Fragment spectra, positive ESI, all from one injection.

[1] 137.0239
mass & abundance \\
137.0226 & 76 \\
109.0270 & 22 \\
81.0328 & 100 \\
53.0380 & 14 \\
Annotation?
C7H5O3+; most likely C7H4O3 as [M+H]+. No structure assigned. Observed at 9.4 min.
Peaks:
  53.0380 C4H5+
  81.0328 C5H5O+
  137.0226 precursor
Chance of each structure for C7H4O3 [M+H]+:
  3,4-dioxocyclohexa-1,5-diene-1-carbaldehyde, O=CC1=CC(=O)C(=O)C=C1, p=0.26
  2-oxabicyclo[4.2.0]octa-1(6),3-diene-5,8-dione, O=C1Cc2c1occc2=O, p=0.05
  furo[3,2-c]pyran-4-one, O=c1occc2occc12, p=0.05
  none of these, p=0.64

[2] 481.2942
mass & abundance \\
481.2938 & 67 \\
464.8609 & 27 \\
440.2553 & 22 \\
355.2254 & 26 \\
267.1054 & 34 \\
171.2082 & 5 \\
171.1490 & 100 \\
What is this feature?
Ion formula probably C28H42NaO5+. This scan alone may not settle the call. Much of the strong signal is not assigned to this ion. Observed at 9.2 min.

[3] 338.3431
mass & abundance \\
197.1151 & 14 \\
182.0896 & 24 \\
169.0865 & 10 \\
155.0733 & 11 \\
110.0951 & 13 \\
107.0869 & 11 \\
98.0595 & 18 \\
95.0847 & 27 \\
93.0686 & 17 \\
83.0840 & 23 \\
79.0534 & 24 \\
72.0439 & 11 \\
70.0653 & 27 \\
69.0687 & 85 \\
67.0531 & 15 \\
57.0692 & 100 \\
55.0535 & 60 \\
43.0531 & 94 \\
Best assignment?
A weak lead: FA 22:1 amide, C22H43NO, [M+H]+. This scan alone may not settle the call. Observed at 9.8 min.
Peaks:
  55.0535 C4H7+
  57.0692 C4H9+
  67.0531 C5H7+
  69.0687 C5H9+
  70.0653 C4H8N+
  72.0439 C3H6NO+
  79.0534 C6H7+
  93.0686 C7H9+
  95.0847 C7H11+
  98.0595 C5H8NO+
  110.0951 C7H12N+

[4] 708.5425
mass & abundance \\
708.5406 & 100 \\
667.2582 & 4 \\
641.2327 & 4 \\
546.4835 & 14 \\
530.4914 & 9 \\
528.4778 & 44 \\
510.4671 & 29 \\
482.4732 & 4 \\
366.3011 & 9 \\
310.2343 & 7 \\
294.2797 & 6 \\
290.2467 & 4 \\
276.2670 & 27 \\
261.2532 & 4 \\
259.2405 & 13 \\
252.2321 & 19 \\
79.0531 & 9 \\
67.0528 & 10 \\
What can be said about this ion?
A weak lead: HexCer 35:4;O2, C41H73NO8, [M+H]+. Observed at 9.9 min.
Peaks:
  79.0531 C6H7+
  252.2321 C16H30NO+
  259.2405 C19H31+
  276.2670 C19H34N+
  290.2467 C19H32NO+
  294.2797 C19H36NO+
  510.4671 C35H60NO+
  528.4778 C35H62NO2+
  530.4914 C35H64NO2+
  708.5406 precursor

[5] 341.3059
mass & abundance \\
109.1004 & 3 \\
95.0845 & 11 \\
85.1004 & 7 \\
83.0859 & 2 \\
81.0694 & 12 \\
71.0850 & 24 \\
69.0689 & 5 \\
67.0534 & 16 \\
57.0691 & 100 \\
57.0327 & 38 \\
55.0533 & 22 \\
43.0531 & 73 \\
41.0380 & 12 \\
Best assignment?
C21H41O3+; most likely C21H40O3 as [M+H]+. No structure assigned. Observed at 9.2 min.
Peaks:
  41.0380 C3H5+
  43.0531 C3H7+
  55.0533 C4H7+
  57.0327 C3H5O+
  57.0691 C4H9+
  67.0534 C5H7+
  69.0689 C5H9+
  71.0850 C5H11+
  81.0694 C6H9+
  85.1004 C6H13+
  95.0845 C7H11+
Chance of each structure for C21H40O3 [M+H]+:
  Glycidyl stearate, CCCCCCCCCCCCCCCCCC(=O)OCC1CO1, p=0.33
  oxiran-2-ylmethyl 16-methylheptadecanoate, CC(C)CCCCCCCCCCCCCCC(=O)OCC1CO1, p=0.04
  oxiran-2-ylmethyl 2-octyldecanoate, CCCCCCCCC(CCCCCCCC)C(=O)OCC1CO1, p=0.04
  none of these, p=0.59

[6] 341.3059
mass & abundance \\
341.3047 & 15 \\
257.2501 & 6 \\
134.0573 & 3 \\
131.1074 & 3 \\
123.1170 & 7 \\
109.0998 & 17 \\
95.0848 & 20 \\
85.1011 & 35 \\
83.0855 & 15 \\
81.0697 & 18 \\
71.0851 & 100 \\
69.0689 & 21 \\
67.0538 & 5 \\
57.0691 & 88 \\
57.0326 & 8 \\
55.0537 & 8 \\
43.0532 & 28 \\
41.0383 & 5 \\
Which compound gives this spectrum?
Probably MG 18:0, C21H42O4, as [M+H-H2O]+. Observed at 9.2 min.
Peaks:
  41.0383 C3H5+
  43.0532 C3H7+
  55.0537 C4H7+
  57.0326 C3H5O+
  57.0691 C4H9+
  67.0538 C5H7+
  69.0689 C5H9+
  71.0851 C5H11+
  81.0697 C6H9+
  83.0855 C6H11+
  85.1011 C6H13+
  95.0848 C7H11+
  123.1170 C9H15+
  341.3047 precursor

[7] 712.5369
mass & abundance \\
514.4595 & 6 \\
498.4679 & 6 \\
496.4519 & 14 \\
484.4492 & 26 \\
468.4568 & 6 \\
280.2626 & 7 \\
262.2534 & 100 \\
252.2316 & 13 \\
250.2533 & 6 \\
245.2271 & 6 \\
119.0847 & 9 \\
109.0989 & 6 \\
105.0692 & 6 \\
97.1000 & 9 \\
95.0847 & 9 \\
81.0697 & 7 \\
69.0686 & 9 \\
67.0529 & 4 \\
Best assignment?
Probably HexCer 34:3;O3, C40H73NO9, as [M+H]+. Observed at 9.8 min.
Peaks:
  81.0697 C6H9+
  95.0847 C7H11+
  97.1000 C7H13+
  105.0692 C8H9+
  119.0847 C9H11+
  250.2533 C17H32N+
  252.2316 C16H30NO+
  262.2534 C18H32N+
  280.2626 C18H34NO+
  468.4568 C33H58N+
  484.4492 C33H58NO+
  498.4679 C34H60NO+
  514.4595 C34H60NO2+

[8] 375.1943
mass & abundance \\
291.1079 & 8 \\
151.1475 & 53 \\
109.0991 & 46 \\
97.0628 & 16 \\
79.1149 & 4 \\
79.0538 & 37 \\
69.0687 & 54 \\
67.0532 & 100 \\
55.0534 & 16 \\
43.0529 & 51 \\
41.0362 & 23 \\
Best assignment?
C23H28NaO3+; most likely C23H28O3 as [M+Na]+. No structure assigned. This ion alone may not settle the call. Observed at 9.2 min.
Peaks:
  55.0534 C4H7+
  67.0532 C5H7+
  69.0687 C5H9+
  79.0538 C6H7+
  97.0628 C4H10NaO+
  151.1475 C11H19+

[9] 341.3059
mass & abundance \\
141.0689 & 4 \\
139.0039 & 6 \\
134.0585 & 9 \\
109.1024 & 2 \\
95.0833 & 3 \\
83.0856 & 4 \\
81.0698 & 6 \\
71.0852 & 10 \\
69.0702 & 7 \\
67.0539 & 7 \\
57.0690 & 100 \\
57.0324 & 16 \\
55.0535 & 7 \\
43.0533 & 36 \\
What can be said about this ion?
C21H41O3+; most likely C21H40O3 as [M+H]+. No structure assigned. Observed at 9.2 min.
Peaks:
  43.0533 C3H7+
  55.0535 C4H7+
  57.0324 C3H5O+
  57.0690 C4H9+
  67.0539 C5H7+
  69.0702 C5H9+
  71.0852 C5H11+
  81.0698 C6H9+
Chance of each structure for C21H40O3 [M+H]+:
  Glycidyl stearate, CCCCCCCCCCCCCCCCCC(=O)OCC1CO1, p=0.33
  oxiran-2-ylmethyl 16-methylheptadecanoate, CC(C)CCCCCCCCCCCCCCC(=O)OCC1CO1, p=0.04
  oxiran-2-ylmethyl 2-octyldecanoate, CCCCCCCCC(CCCCCCCC)C(=O)OCC1CO1, p=0.04
  none of these, p=0.59

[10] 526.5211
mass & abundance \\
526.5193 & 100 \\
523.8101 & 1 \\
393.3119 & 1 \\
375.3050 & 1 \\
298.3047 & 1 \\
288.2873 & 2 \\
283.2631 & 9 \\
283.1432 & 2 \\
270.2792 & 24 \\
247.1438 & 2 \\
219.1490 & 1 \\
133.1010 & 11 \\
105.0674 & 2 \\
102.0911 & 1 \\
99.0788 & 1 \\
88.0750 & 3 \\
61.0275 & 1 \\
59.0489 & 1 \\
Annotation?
Ion formula probably C33H68NO3+. Observed at 9.9 min.
Peaks:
  61.0275 C2H5O2+
  88.0750 C4H10NO+
  133.1010 C10H13+
  270.2792 C17H36NO+
  283.2631 C18H35O2+
  288.2873 C17H38NO2+
  526.5193 precursor
Chance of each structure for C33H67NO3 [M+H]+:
  CCCCCCCCCCCCCCCC(=O)OCCN(CCO)CCCCCCCCCCCCC (in silico), p=0.13
  none of these, p=0.87

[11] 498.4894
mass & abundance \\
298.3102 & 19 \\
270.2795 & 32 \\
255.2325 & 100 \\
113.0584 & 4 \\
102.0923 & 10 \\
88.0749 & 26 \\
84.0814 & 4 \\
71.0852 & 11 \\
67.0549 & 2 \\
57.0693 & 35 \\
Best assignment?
Composition C31H64NO3+; not identified further. Observed at 9.4 min.
Peaks:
  57.0693 C4H9+
  71.0852 C5H11+
  84.0814 C5H10N+
  88.0749 C4H10NO+
  270.2795 C17H36NO+
  298.3102 C19H40NO+
Chance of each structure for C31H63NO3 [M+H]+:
  CCCCCCCCCCCCCC(=O)OCCN(CCO)CCCCCCCCCCCCC (in silico), p=0.16
  none of these, p=0.84

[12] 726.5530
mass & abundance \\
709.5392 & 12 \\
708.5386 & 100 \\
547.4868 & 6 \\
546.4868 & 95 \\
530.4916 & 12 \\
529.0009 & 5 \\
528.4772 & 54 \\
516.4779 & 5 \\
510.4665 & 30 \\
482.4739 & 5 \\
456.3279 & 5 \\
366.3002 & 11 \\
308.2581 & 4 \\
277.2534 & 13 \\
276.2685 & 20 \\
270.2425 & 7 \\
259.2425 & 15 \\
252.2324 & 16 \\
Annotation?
Probably HexCer 35:3;O3, C41H75NO9, as [M+H]+. Observed at 9.9 min.
Peaks:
  252.2324 C16H30NO+
  259.2425 C19H31+
  270.2425 C16H32NO2+
  276.2685 C19H34N+
  308.2581 C19H34NO2+
  366.3002 C22H40NO3+
  456.3279 C25H46NO6+
  516.4779 C34H62NO2+
  528.4772 C35H62NO2+
  530.4916 C35H64NO2+
  546.4868 C35H64NO3+
  547.4868 C39H63O+
  708.5386 C41H74NO8+

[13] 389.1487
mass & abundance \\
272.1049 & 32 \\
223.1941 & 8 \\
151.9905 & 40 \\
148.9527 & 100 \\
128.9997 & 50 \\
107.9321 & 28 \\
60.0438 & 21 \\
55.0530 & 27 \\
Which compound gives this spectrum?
Composition C21H22N2NaO4+; not identified further. This ion alone may not settle the call. Much of the strong signal is not assigned to this ion. Observed at 9.2 min.

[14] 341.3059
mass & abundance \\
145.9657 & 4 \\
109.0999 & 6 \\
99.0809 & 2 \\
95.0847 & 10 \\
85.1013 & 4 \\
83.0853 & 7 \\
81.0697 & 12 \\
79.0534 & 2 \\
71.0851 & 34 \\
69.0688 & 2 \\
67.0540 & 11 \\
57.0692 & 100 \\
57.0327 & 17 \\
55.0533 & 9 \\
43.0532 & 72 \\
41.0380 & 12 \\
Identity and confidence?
C21H41O3+; most likely C21H40O3 as [M+H]+. No structure assigned. Observed at 9.2 min.
Peaks:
  41.0380 C3H5+
  43.0532 C3H7+
  55.0533 C4H7+
  57.0327 C3H5O+
  57.0692 C4H9+
  67.0540 C5H7+
  71.0851 C5H11+
  81.0697 C6H9+
  83.0853 C6H11+
  95.0847 C7H11+
  109.0999 C8H13+
Chance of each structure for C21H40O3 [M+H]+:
  Glycidyl stearate, CCCCCCCCCCCCCCCCCC(=O)OCC1CO1, p=0.33
  oxiran-2-ylmethyl 16-methylheptadecanoate, CC(C)CCCCCCCCCCCCCCC(=O)OCC1CO1, p=0.04
  oxiran-2-ylmethyl 2-octyldecanoate, CCCCCCCCC(CCCCCCCC)C(=O)OCC1CO1, p=0.04
  none of these, p=0.59

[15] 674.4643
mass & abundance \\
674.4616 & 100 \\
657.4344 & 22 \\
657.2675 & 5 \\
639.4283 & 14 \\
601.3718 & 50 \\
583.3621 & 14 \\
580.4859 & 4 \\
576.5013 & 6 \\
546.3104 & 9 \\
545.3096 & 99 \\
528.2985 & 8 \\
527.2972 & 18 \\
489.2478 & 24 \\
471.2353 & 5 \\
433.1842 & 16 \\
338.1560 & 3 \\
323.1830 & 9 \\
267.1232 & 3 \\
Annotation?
Tentatively CC(C)(C)c1cc(CCC(=O)OCC(CO)(CO)COC(=O)CCc2cc(C(C)(C)C)c(O)c(C(C)(C)C)c2)cc(C(C)(C)C)c1O (C39H60O8, [M+NH4]+). Class: Benzene and substituted derivatives. Observed at 9.1 min.
Peaks:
  323.1830 C18H27O5+
  433.1842 C23H29O8+
  489.2478 C27H37O8+
  545.3096 C31H45O8+
  601.3718 C35H53O8+
  657.4344 C39H61O8+
  674.4616 precursor
Chance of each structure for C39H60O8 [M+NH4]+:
  CC(C)(C)c1cc(CCC(=O)OCC(CO)(CO)COC(=O)CCc2cc(C(C)(C)C)c(O)c(C(C)(C)C)c2)cc(C(C)(C)C)c1O, p=0.68
  none of these, p=0.32

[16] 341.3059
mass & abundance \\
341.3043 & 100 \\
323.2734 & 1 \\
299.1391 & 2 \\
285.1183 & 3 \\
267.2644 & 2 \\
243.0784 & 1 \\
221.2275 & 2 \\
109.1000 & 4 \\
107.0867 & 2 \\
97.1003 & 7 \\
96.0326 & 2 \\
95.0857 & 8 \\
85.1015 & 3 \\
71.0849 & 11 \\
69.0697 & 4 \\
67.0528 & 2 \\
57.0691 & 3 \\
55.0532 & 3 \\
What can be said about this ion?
Composition C21H41O3+; not identified further. Observed at 9.2 min.
Peaks:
  55.0532 C4H7+
  57.0691 C4H9+
  69.0697 C5H9+
  71.0849 C5H11+
  85.1015 C6H13+
  95.0857 C7H11+
  97.1003 C7H13+
  109.1000 C8H13+
  341.3043 precursor

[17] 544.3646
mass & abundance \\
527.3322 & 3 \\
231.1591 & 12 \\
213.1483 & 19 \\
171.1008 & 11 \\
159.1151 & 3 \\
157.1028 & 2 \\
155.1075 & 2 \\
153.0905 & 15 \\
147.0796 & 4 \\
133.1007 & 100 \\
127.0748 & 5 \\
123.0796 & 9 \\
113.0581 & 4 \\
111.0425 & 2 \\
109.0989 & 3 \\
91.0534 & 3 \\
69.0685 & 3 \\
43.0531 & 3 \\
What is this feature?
Ion formula probably C32H50NO6+. Observed at 9.8 min.
Peaks:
  123.0796 C8H11O+
  127.0748 C7H11O2+
  133.1007 C10H13+
  153.0905 C9H13O2+
  171.1008 C9H15O3+
  213.1483 C12H21O3+
  231.1591 C12H23O4+

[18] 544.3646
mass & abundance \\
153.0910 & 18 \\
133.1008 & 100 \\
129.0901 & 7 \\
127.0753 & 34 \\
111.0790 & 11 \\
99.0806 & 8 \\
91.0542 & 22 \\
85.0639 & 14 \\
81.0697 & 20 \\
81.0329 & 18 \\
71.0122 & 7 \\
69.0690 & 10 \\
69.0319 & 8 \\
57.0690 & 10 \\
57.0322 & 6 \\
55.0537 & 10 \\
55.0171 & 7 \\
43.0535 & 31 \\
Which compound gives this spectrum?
Ion formula probably C32H50NO6+. Observed at 9.8 min.
Peaks:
  43.0535 C3H7+
  55.0171 C3H3O+
  55.0537 C4H7+
  57.0690 C4H9+
  69.0690 C5H9+
  71.0122 C3H3O2+
  81.0329 C5H5O+
  81.0697 C6H9+
  85.0639 C5H9O+
  91.0542 C7H7+
  99.0806 C6H11O+
  127.0753 C7H11O2+
  129.0901 C7H13O2+
  133.1008 C10H13+
  153.0910 C9H13O2+

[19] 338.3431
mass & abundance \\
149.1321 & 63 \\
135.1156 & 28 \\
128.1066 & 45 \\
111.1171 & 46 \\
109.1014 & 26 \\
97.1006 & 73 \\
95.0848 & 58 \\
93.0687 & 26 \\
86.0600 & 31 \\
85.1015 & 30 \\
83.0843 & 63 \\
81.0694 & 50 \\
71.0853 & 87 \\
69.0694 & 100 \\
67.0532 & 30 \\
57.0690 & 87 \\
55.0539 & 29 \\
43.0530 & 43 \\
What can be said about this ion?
Probably FA 22:1 amide, C22H43NO, as [M+H]+. Observed at 9.7 min.
Peaks:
  55.0539 C4H7+
  57.0690 C4H9+
  67.0532 C5H7+
  69.0694 C5H9+
  71.0853 C5H11+
  81.0694 C6H9+
  83.0843 C6H11+
  85.1015 C6H13+
  86.0600 C4H8NO+
  93.0687 C7H9+
  95.0848 C7H11+
  97.1006 C7H13+
  109.1014 C8H13+
  111.1171 C8H15+
  128.1066 C7H14NO+
  135.1156 C10H15+
  149.1321 C11H17+

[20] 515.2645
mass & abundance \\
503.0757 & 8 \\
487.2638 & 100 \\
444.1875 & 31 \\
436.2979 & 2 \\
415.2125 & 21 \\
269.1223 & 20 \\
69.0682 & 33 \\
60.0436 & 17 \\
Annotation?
Mass differences fit CO to 487.2638. Fragments with one fitting formula: 60.0436 C2H6NO+. Observed at 9.7 min.

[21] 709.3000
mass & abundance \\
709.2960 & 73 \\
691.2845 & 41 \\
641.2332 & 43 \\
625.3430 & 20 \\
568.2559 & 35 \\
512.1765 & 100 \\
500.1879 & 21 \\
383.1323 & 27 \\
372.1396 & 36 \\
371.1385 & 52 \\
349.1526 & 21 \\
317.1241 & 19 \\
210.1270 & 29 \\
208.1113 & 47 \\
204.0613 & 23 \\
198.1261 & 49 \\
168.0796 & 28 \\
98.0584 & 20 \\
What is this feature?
Mass differences fit H2O to 691.2845, C5H8 to 641.2332. Observed at 9.5 min.

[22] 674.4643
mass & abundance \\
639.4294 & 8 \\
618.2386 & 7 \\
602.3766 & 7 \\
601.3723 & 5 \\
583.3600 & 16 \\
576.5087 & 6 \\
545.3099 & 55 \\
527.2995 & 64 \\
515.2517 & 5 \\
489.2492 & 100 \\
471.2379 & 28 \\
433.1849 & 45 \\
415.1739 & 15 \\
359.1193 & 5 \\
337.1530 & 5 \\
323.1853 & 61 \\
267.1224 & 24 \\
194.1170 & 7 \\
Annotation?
[M+NH4]+ of C39H60O8, probably CC(C)(C)c1cc(CCC(=O)OCC(CO)(CO)COC(=O)CCc2cc(C(C)(C)C)c(O)c(C(C)(C)C)c2)cc(C(C)(C)C)c1O. Observed at 9.1 min.
Peaks:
  194.1170 C11H16NO2+
  267.1224 C14H19O5+
  323.1853 C18H27O5+
  433.1849 C23H29O8+
  489.2492 C27H37O8+
  545.3099 C31H45O8+
  601.3723 C35H53O8+
Chance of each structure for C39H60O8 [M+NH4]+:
  CC(C)(C)c1cc(CCC(=O)OCC(CO)(CO)COC(=O)CCc2cc(C(C)(C)C)c(O)c(C(C)(C)C)c2)cc(C(C)(C)C)c1O, p=0.71
  none of these, p=0.29

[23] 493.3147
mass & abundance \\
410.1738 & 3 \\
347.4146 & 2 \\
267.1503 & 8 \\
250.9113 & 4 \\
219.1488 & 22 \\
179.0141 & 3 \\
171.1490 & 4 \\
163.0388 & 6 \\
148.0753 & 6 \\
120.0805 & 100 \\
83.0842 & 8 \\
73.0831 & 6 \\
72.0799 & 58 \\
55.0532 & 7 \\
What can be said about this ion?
Fragments with one fitting formula: 120.0805 C8H10N+, 72.0799 C4H10N+, 55.0532 C4H7+. Observed at 9.1 min.

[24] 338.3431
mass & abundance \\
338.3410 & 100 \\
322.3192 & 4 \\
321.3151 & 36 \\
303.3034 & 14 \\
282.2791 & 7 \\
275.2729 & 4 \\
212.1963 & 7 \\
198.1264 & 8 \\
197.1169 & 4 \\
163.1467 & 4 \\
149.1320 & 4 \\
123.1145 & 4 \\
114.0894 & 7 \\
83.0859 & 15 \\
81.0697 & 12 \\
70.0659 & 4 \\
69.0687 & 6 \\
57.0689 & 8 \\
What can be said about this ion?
A weak lead: FA 22:1 amide, C22H43NO, [M+H]+. Observed at 9.8 min.
Peaks:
  57.0689 C4H9+
  69.0687 C5H9+
  81.0697 C6H9+
  83.0859 C6H11+
  149.1320 C11H17+
  163.1467 C12H19+
  275.2729 C20H35+
  282.2791 C18H36NO+
  303.3034 C22H39+
  321.3151 C22H41O+
  338.3410 precursor

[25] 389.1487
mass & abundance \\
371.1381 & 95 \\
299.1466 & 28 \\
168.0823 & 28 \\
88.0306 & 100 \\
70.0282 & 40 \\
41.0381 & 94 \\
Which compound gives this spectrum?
C21H22N2NaO4+; most likely C21H22N2O4 as [M+Na]+. No structure assigned. This ion alone may not settle the call. Observed at 9.4 min.
Peaks:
  41.0381 C3H5+
  70.0282 C3H4NO+
  88.0306 C7H4+•

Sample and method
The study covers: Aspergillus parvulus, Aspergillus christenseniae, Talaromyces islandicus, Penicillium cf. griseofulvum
Acquired on: 6545 Q-TOF LC/MS
Title: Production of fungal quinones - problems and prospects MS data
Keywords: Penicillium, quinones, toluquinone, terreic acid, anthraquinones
